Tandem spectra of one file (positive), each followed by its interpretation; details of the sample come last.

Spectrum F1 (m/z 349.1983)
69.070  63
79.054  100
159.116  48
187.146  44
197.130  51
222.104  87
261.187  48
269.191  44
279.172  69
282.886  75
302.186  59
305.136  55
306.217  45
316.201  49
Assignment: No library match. Formula: undetermined. Precursor loses C6H10O5 to 187.146. By mass alone: 69.070 C5H9+. Retention time: 6.9 min.

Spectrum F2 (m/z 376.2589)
57.071  100 [C4H9+]
58.074  10
125.073  6
135.080  4
167.087  6
176.107  6 [C11H14NO+]
191.117  4
200.119  12 [C12H14N3+ (C9H20O3 lost)]
209.128  21
218.127  5
260.150  5
276.177  4
293.184  8
342.177  8
Assignment: [M+H]+ of C21H33N3O3; best candidate, uncertain: CC(C)(C)C(=O)Nc1cc(NC(=O)C(C)(C)C)cc(NC(=O)C(C)(C)C)c1. A better scan would help confirm this. Retention time: 6.9 min.
Structure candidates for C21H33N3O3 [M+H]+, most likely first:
CC(C)(C)C(=O)Nc1cc(NC(=O)C(C)(C)C)cc(NC(=O)C(C)(C)C)c1, p=52%
not listed, p=48%

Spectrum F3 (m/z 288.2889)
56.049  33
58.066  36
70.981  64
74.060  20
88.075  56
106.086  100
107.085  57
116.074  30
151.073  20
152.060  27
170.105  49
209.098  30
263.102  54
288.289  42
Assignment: Ion formula C17H38NO2+; adduct and structure open. Retention time: 6.9 min.

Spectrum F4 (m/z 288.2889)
56.049  39 [C3H6N+]
57.071  43 [C4H9+]
58.064  54
73.030  10 [C3H5O2+]
88.076  100 [C4H10NO+]
98.060  16
105.070  19
124.084  11
131.083  24
183.093  44
186.110  4
233.094  9
Assignment: Ion C17H38NO2+, likely [M+H]+ of C17H37NO2; structure open. Retention time: 6.9 min.
Structure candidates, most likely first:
FA 17:0, CCCCCCCCCCCCCCCCC(=O)O as [M+NH4]+, p=9%
3-[3-hydroxypropyl(undecyl)amino]propan-1-ol, CCCCCCCCCCCN(CCCO)CCCO as [M+H]+, p=5%
not listed, p=86%

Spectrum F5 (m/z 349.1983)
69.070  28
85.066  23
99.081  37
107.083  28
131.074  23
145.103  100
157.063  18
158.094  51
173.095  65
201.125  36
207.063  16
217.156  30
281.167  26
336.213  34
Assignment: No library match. Formula: undetermined. Precursor loses C5H8O4 to 217.156. By mass alone: 99.081 C6H11O+, 69.070 C5H9+. Retention time: 6.9 min.

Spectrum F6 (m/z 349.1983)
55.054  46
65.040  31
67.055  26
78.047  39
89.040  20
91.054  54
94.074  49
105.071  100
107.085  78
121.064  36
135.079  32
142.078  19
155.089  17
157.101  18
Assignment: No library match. Formula: undetermined. By mass alone: 157.101 C12H13+, 107.085 C8H11+, 91.054 C7H7+, 55.054 C4H7+. Possible markers: 91.054 (benzyl or tropylium). Retention time: 6.9 min.

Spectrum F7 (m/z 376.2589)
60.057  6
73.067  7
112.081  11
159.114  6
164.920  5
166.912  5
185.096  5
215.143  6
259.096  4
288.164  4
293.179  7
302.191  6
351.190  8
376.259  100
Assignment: Ion formula probably C21H34N3O3+. A better scan would help confirm this. Retention time: 6.9 min.

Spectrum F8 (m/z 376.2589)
57.071  100 [C4H9+]
62.981  4
80.049  3
94.077  5
102.092  6 [C5H12NO+]
107.060  16 [C6H7N2+]
134.048  4
157.066  9 [C11H9O+]
187.079  6
218.073  11
220.116  7
271.138  4
Assignment: Ion C21H34N3O3+, likely [M+H]+ of C21H33N3O3; structure open. A better scan would help confirm this. Retention time: 6.9 min.
Structure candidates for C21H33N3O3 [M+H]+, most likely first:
CC(C)(C)C(=O)Nc1cc(NC(=O)C(C)(C)C)cc(NC(=O)C(C)(C)C)c1, p=19%
not listed, p=81%

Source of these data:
Sample origin: Tolypocladium inflatum
Acquired on: 6545 Q-TOF LC/MS
Preparation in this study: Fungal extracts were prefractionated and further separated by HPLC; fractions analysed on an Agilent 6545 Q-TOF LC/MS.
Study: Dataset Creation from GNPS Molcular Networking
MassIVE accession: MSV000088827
